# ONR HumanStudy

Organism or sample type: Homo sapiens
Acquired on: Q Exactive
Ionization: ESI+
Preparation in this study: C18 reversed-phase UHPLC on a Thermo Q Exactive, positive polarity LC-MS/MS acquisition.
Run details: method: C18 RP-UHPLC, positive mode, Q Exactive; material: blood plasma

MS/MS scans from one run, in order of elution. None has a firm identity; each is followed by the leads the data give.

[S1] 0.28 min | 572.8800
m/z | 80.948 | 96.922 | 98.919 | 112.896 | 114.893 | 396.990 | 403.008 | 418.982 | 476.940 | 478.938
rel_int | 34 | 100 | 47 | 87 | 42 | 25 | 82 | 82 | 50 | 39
Reads as inorganic or metal-containing ion. (p = 0.65)

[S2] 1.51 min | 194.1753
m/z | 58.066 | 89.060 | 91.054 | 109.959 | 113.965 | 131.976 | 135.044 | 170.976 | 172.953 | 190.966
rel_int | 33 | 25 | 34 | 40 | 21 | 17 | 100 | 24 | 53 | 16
No confident formula. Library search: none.

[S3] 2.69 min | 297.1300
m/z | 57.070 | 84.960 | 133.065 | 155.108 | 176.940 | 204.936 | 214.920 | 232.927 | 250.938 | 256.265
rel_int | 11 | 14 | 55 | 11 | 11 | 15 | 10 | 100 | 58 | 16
Fragments with one fitting formula: 57.070 C4H9+. No confident formula. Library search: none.

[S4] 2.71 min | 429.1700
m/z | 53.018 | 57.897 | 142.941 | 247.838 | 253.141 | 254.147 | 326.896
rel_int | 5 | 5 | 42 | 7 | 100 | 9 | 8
Likely formula C18H30O10 ([M+Na]+, ion C18H30NaO10+). Another ion of the same compound would help confirm this. (p = 0.74)

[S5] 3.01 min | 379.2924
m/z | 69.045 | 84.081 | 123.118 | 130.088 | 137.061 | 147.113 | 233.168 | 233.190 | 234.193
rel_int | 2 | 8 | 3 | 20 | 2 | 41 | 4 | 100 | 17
Fragments with one fitting formula: 147.113 C6H15N2O2+, 84.081 C5H10N+. No confident formula. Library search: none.

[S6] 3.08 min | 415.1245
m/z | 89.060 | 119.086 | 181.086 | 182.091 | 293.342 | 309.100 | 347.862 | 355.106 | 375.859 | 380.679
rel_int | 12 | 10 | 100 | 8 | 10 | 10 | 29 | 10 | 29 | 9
Best ion formula, uncertain: C18H23O11+. A better scan would help confirm this. (p = 0.83)

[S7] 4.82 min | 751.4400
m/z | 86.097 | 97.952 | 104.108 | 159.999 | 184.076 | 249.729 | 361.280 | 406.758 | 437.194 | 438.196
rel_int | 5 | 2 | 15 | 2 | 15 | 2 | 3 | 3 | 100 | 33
Fragments with one fitting formula: 104.108 C5H14NO+, 86.097 C5H12N+. Possible markers: 104.108 (choline). No confident formula. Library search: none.

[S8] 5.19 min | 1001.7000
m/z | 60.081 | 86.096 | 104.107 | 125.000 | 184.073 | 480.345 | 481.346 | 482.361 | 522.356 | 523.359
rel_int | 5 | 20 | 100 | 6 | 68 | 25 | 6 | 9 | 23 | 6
Fragments with one fitting formula: 104.107 C5H14NO+, 86.096 C5H12N+. Possible markers: 104.107 (choline). No confident formula. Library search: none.

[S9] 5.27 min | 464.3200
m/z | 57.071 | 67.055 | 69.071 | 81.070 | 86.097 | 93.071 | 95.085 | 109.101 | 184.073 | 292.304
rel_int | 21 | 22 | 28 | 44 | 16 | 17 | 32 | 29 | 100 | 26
Fragments with one fitting formula: 109.101 C8H13+, 95.085 C7H11+, 81.070 C6H9+, 69.071 C5H9+, 67.055 C5H7+. No confident formula. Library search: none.

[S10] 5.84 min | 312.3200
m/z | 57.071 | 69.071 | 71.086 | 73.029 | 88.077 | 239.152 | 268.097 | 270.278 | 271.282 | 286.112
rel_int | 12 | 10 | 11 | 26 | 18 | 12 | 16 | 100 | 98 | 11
Fragments with one fitting formula: 88.077 C4H10NO+, 73.029 C3H5O2+, 71.086 C5H11+, 69.071 C5H9+, 57.071 C4H9+. No confident formula. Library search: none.

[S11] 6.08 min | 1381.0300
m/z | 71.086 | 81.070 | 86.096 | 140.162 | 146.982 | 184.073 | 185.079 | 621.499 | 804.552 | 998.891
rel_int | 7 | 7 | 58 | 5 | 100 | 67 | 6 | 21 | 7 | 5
Fragments with one fitting formula: 86.096 C5H12N+, 81.070 C6H9+, 71.086 C5H11+. No confident formula. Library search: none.

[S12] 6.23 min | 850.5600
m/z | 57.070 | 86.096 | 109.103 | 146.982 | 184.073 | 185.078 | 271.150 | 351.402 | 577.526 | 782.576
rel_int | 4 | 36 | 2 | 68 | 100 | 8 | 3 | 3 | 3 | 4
Best ion formula, uncertain: C47H81NO10P+. The call may need more than this one scan. (p = 0.62)

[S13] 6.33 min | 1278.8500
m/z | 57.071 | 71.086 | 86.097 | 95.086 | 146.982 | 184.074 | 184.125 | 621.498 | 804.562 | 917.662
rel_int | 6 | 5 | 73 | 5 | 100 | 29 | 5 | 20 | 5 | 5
Fragments with one fitting formula: 95.086 C7H11+, 86.097 C5H12N+, 57.071 C4H9+. No confident formula. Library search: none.

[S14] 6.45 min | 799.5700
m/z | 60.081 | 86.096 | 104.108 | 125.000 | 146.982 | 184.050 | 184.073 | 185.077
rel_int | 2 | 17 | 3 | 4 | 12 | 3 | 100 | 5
Tentatively the lipid PC 36:4;O (C44H80NO9P, [M+H]+). What was isolated is the M+1 isotope of that ion. (p = 0.69)

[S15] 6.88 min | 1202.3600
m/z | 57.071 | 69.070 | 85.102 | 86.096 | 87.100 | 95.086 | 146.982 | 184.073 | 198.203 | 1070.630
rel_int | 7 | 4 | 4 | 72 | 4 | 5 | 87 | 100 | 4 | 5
Fragments with one fitting formula: 86.096 C5H12N+, 57.071 C4H9+. No confident formula. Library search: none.

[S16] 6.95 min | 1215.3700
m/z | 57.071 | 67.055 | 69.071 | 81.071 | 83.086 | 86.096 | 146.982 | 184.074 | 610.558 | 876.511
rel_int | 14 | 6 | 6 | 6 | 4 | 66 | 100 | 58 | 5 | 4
Fragments with one fitting formula: 86.096 C5H12N+, 81.071 C6H9+, 69.071 C5H9+, 67.055 C5H7+, 57.071 C4H9+. No confident formula. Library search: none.

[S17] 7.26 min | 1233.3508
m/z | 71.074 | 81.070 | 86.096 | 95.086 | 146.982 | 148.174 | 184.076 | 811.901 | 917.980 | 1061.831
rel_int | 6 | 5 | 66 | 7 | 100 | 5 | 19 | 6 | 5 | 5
Fragments with one fitting formula: 95.086 C7H11+, 86.096 C5H12N+. No confident formula. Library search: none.

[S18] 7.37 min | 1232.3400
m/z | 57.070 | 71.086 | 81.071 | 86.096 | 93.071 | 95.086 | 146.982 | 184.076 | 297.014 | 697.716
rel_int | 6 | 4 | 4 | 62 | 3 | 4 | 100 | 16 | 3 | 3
Fragments with one fitting formula: 86.096 C5H12N+, 57.070 C4H9+. No confident formula. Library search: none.

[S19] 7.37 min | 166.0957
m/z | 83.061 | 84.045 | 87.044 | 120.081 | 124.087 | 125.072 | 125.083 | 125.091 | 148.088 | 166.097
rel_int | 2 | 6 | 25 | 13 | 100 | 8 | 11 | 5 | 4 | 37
Fragments with one fitting formula: 120.081 C8H10N+, 87.044 C4H7O2+, 84.045 C4H6NO+. No confident formula. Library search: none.

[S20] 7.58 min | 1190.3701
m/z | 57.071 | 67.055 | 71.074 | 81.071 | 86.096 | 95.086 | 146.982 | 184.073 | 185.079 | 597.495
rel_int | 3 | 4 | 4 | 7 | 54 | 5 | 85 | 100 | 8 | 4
Fragments with one fitting formula: 86.096 C5H12N+, 81.071 C6H9+. No confident formula. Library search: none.

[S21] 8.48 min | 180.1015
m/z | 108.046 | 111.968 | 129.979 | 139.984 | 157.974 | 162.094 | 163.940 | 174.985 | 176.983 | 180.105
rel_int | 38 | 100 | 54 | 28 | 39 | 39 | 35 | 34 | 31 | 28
Best ion formula, uncertain: C10H14NO2+. Much of the strong signal is not assigned to this ion.
